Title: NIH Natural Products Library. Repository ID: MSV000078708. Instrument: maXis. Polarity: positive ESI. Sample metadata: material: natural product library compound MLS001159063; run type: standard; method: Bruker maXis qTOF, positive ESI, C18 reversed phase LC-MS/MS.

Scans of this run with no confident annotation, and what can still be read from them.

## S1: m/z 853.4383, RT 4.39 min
strong (>30%): 427.2240
medium (5-30%): 255.1019 [C16H15O3+] 297.1114 340.1559 [C20H22NO4+] 341.1612 416.1122 428.2267 429.2274
weak (<5%): 398.9916 410.1890
Which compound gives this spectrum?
Likely Cc1oc2c(C)c3oc(=O)c(CCC(=O)NCCN4CCOCC4)c(C)c3cc2c1C or a close isomer (C24H30N2O5, [2M+H]+). This ion alone may not settle the call. Confidence 0.81.

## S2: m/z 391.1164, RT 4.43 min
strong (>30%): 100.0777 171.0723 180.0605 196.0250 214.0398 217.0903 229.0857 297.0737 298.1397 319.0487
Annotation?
Low-mass fragments fit 100.0777 C5H10NO+. Candidate ion formulas, none certain: C15H23N2O8S+ 0.29; C14H24N4O5PS+ 0.10. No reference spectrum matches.

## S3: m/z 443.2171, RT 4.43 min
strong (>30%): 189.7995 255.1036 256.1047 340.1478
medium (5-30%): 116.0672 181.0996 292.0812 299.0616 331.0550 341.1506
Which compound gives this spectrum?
Tentative composition C24H31N2O6+. A better scan would help confirm this. Some main peaks are unassigned, so the spectrum may be mixed.

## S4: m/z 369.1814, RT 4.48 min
strong (>30%): 171.0788 [C7H11N2O3+] 201.0903 [C13H13O2+] 217.0861 [C13H13O3+] 229.0840 [C14H13O3+]
medium (5-30%): 130.0621 145.0620 [C5H9N2O3+] 159.1008 [C8H15O3+] 188.0816 210.1109 [C11H16NO3+] 216.0790
Best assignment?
C21H25N2O4+; most likely C21H24N2O4 as [M+H]+. No structure assigned. Confidence 0.80.

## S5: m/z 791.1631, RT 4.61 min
strong (>30%): 407.0793 409.0739
medium (5-30%): 99.0055 [C2H4NaO3+] 113.0847 193.9600 338.3011 394.8677 408.0826 410.0695 590.4633
Identity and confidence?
Tentative composition C40H34Cl2N4NaO8+. This ion alone may not settle the call. Confidence 0.78.

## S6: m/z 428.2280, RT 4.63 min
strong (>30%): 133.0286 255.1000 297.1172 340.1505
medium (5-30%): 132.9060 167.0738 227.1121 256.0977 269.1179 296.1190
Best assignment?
Likely Cc1oc2c(C)c3oc(=O)c(CCC(=O)NCCN4CCOCC4)c(C)c3cc2c1C (C24H30N2O5, [M+H]+). The selected precursor is its M+1 isotope peak. Confidence 0.74.

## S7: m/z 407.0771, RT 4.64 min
strong (>30%): 108.0021 133.0293 [C8H5O2+] 152.0242 [C6H8ClNNa+] 157.9109 177.0594 204.0760 216.0141 220.8648 233.9801 407.0768 [precursor]
Annotation?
Tentative composition C20H17ClN2NaO4+. This ion alone may not settle the call. Confidence 0.74.

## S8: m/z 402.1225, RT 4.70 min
strong (>30%): 133.0285 [C8H5O2+]
medium (5-30%): 105.0354 [C7H5O+] 134.0317 142.0696 182.0304 207.9944 256.0514 272.0277 295.1064 [C17H15N2O3+] 336.9954
What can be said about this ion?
Tentative composition C20H21ClN3O4+. Class: Carboxylic acids and derivatives. Confidence 0.75.
Chance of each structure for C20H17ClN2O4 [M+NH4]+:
  0.30 Cc1ccc(NC(=O)C2CCC(=O)N2C2OC(=O)c3ccccc32)cc1Cl
  0.14 Cc1ccc(Cl)cc1NC(=O)C1CCC(=O)N1C1OC(=O)c2ccccc21
  0.13 Cc1ccc(NC(=O)C2CCC(=O)N2C2OC(=O)c3ccccc32)c(Cl)c1
  0.43 other

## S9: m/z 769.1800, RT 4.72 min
strong (>30%): 133.0280
medium (5-30%): 105.0338 [C7H5O+] 134.0311 385.0878 407.0800
weak (<5%): 143.0701 [C7H11O3+] 256.0506 409.0814 425.1039 441.9908
Best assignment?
Tentative composition C40H35Cl2N4O8+. This ion alone may not settle the call. Confidence 0.68.

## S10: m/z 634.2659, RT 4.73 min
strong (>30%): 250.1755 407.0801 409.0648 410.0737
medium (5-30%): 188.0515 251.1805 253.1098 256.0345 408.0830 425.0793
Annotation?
Candidate ion formulas, none certain: C28H44NO15+ 0.13. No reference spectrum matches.

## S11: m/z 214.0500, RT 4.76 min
strong (>30%): 146.0235
medium (5-30%): 95.0108 96.0142 101.0036 115.0554 [C9H7+] 136.8938 147.0268 173.0201 185.0261 199.0912
What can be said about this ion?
Tentative composition C12H8NO3+. Confidence 0.69.
Chance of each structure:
  0.24 2-hydroxybenzo[de]isoquinoline-1,3-dione, O=C1c2cccc3cccc(c23)C(=O)N1O as [M+H]+
  0.08 2-(furan-2-yl)-3,1-benzoxazin-4-one, O=c1oc(-c2ccco2)nc2ccccc12 as [M+H]+
  0.06 2-(furan-2-carbonylamino)benzoic acid, O=C(Nc1ccccc1C(=O)O)c1ccco1 as [M+H-H2O]+
  0.62 other

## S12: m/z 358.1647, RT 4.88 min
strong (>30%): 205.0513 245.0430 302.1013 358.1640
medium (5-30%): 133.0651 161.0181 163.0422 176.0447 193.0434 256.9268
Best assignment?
Composition C20H24NO5+; not identified further.

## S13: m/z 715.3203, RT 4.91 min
strong (>30%): 302.1024 [C16H16NO5+] 358.1658 [C20H24NO5+]
medium (5-30%): 359.1688
weak (<5%): 205.0473 [C6H9N2O6+] 245.0415 301.1105 303.1063 360.1723
What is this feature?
C40H47N2O10+; most likely C20H23NO5 as [2M+H]+. No structure assigned. Class: Coumarins and derivatives. This ion alone may not settle the call. Confidence 0.83.

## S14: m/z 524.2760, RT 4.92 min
strong (>30%): 297.1486
medium (5-30%): 119.9874 167.0816 [C8H11N2O2+] 203.0657 [C7H11N2O5+] 297.6899 298.1510 299.1553 325.1411 326.1440 396.1810 [C23H26NO5+]
Best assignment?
Tentative composition C29H38N3O6+. Confidence 0.78.

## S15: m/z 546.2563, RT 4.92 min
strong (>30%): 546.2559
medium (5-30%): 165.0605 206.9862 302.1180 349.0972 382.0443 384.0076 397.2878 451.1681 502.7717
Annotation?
Tentative composition C29H37N3NaO6+. This ion alone may not settle the call.

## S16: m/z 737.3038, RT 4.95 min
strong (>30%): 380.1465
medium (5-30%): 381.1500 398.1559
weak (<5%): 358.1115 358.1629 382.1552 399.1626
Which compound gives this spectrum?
Tentatively Cc1cc(=O)oc2c3c(cc(OCC(=O)NC4CC4)c12)OC(C)(C)CC3 (C20H23NO5, [2M+Na]+). Class: Coumarins and derivatives. This ion alone may not settle the call. Confidence 0.54.

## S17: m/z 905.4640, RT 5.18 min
strong (>30%): 297.1508 [C19H21O3+] 325.1424 326.1510 453.2439 475.2171 476.2255
medium (5-30%): 278.0065 327.1454 407.1879 454.2329
Which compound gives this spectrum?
Tentative composition C52H65N4O10+. This ion alone may not settle the call. Confidence 0.72.

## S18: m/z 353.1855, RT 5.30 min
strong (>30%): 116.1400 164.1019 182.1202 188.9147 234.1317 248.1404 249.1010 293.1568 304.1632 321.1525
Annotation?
Tentative composition C21H25N2O3+. Some main peaks are unassigned, so the spectrum may be mixed.

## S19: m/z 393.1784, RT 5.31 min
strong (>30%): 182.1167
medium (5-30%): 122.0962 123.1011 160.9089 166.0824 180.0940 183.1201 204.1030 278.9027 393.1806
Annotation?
Formula: undetermined. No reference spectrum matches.

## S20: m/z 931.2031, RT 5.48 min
strong (>30%): 166.0423 [C9H9ClN+] 239.0705 420.1005 466.1033
medium (5-30%): 154.0404 168.0376 421.1021 422.1012 467.1078 468.1018
Annotation?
Tentatively Cc1c(OCC(=O)NC(Cc2ccc(Cl)cc2)C(=O)O)ccc2c1oc(=O)c1ccccc12 (C25H20ClNO6, [2M+H]+). Class: Carboxylic acids and derivatives. This ion alone may not settle the call. Confidence 0.51.

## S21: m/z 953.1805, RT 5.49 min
strong (>30%): 488.0887 489.0907 490.0873
medium (5-30%): 131.0723 [C6H11O3+] 154.0357 [C3H8NO6+] 239.0642 420.0972 491.0802 540.0815 668.2952
Identity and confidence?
Tentatively Cc1c(OCC(=O)NC(Cc2ccc(Cl)cc2)C(=O)O)ccc2c1oc(=O)c1ccccc12 (C25H20ClNO6, [2M+Na]+). Class: Carboxylic acids and derivatives. This ion alone may not settle the call. Confidence 0.54.

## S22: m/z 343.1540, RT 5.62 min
strong (>30%): 203.0695 [C12H11O3+] 297.1504 [C19H21O3+] 298.1502
medium (5-30%): 115.0552 [C9H7+] 128.0613 202.0591 216.0835 217.0865 [C13H13O3+] 229.0857 [C14H13O3+] 279.1423
Annotation?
C20H23O5+; most likely C20H22O5 as [M+H]+. No structure assigned. Confidence 0.78.

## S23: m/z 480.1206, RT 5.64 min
strong (>30%): 134.9029 157.9588 166.0454 195.0467 [C13H7O2+] 195.0784 223.0783 [C15H11O2+] 240.0771 253.0827 254.0880 300.1227 [C17H18NO4+]
What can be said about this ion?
Tentative composition C26H23ClNO6+. Confidence 0.60.

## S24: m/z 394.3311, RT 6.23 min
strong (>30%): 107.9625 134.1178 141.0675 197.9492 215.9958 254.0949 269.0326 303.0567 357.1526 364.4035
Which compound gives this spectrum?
Tentative composition C24H44NO3+. Some main peaks are unassigned, so the spectrum may be mixed.

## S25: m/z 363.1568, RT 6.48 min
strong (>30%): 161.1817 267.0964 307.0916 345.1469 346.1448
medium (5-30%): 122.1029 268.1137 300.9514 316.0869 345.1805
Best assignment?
Composition C21H24NaO4+; not identified further. This ion alone may not settle the call. Some main peaks are unassigned, so the spectrum may be mixed.

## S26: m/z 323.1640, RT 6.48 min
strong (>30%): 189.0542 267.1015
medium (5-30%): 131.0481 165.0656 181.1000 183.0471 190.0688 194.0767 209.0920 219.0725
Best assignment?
Tentative composition C21H23O3+. Some main peaks are unassigned, so the spectrum may be mixed.

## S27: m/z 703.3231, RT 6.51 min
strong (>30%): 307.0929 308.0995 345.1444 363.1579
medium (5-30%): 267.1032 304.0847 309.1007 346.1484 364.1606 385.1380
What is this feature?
Candidate ion formulas, none certain: C39H47N2O10+ 0.09. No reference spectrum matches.

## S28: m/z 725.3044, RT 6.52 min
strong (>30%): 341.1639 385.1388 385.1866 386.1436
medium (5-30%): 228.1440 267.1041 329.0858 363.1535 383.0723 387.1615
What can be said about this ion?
Formula: undetermined. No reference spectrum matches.

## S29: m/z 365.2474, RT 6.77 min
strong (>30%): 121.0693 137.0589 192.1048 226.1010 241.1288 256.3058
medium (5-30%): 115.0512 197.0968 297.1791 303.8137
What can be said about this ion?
Tentative composition C25H33O2+. Some main peaks are unassigned, so the spectrum may be mixed.

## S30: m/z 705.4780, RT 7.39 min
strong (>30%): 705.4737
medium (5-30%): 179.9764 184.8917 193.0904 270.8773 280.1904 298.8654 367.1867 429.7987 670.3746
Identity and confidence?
Formula: undetermined. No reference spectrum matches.

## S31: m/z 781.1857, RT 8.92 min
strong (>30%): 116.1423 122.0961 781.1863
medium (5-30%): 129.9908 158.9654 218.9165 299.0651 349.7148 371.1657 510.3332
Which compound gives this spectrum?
Low-mass fragments fit 116.1423 C7H18N+. Formula: undetermined. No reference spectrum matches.

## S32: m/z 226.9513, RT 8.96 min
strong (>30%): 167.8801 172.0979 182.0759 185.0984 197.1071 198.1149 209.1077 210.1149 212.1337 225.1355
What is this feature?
Mass differences fit C3H9N to 167.8801. Formula: undetermined. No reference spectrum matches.

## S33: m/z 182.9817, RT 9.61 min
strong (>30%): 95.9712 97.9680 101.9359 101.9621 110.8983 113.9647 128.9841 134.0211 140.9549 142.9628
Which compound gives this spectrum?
Likely inorganic or metal-containing ion. A better scan would help confirm this. Confidence 0.73.
